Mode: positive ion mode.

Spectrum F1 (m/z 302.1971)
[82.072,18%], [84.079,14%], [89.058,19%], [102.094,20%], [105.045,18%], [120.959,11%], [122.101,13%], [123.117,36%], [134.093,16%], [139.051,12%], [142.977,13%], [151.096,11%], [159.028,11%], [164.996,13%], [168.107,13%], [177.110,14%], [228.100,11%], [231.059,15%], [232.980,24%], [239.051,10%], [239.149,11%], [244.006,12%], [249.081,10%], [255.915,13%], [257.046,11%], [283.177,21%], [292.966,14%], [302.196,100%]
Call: Small ions: 123.117 C9H15+, 105.045 C6H5N2+. No formula scored well. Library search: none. RT = 1.1 min

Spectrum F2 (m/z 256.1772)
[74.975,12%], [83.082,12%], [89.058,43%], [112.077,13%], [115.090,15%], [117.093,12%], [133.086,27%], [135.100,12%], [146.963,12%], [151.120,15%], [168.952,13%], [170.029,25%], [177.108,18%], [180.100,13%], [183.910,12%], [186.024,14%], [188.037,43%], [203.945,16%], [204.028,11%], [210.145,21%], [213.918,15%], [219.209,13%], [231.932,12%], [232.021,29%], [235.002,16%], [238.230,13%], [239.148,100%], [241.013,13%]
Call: No formula scored well. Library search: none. RT = 1.0 min

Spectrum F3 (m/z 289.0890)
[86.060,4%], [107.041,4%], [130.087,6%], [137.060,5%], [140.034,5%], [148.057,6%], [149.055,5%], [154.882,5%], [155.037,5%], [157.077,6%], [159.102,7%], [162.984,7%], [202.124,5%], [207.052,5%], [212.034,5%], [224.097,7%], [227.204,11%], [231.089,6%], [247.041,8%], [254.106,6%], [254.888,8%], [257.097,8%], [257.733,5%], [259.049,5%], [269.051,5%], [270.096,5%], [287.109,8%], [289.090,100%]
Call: Precursor loses C3H6 to 247.041. Small ions: 140.034 C6H6NO3+, 86.060 C4H8NO+. No formula scored well. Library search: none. RT = 1.3 min

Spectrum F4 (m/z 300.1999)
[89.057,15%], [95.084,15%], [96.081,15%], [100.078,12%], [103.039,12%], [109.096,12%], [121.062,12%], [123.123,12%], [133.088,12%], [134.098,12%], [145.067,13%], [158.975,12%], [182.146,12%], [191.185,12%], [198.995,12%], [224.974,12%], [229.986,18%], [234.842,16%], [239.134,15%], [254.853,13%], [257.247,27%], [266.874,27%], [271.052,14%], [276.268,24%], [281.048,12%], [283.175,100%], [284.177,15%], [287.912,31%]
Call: Ion formula probably C12H30NO7+. This scan alone may not settle the call. Much of the strong signal is not assigned to this ion. RT = 1.0 min

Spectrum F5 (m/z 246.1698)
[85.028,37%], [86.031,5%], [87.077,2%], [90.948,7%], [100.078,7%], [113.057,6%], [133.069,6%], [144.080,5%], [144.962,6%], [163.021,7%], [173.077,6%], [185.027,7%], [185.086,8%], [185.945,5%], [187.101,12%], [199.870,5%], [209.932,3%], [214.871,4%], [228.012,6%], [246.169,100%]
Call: Fragments: 144.080 C10H10N+, 85.028 C4H5O2+. Composition C12H24NO4+; not identified further. RT = 1.6 min

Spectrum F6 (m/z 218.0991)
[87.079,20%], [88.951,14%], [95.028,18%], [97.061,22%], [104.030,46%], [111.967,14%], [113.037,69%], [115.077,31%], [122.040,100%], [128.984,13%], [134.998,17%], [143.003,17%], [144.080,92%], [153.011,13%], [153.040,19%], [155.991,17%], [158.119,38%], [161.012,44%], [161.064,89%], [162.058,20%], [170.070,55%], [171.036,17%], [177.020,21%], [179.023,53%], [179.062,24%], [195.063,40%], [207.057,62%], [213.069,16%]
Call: Small ions: 144.080 C10H10N+. No formula scored well. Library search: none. RT = 1.7 min

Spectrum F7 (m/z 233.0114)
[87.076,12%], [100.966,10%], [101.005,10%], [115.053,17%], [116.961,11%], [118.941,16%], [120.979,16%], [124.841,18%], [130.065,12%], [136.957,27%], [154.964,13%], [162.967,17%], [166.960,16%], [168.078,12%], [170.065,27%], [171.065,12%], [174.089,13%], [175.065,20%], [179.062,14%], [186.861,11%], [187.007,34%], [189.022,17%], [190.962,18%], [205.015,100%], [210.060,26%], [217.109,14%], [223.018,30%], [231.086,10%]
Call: Precursor loses CO to 205.015, C6H6 to 154.964. No formula scored well. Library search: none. RT = 1.6 min

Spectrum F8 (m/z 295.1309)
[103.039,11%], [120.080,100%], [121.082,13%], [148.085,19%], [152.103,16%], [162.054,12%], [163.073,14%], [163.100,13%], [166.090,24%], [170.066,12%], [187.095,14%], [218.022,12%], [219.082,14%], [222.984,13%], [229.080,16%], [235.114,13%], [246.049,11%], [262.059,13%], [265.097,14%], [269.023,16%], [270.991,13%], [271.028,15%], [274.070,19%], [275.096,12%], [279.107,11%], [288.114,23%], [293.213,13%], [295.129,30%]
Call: Small ions: 148.085 C8H10N3+, 120.080 C8H10N+, 103.039 C4H7O3+. Possible markers: 120.080 (phenylalanine immonium). No formula scored well. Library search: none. RT = 1.6 min

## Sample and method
Species: Homo sapiens
MS platform: maXis
Material: feces (swab extract)
Extract: 90% ethanol-water
Title: AMG Veg 500 09222016
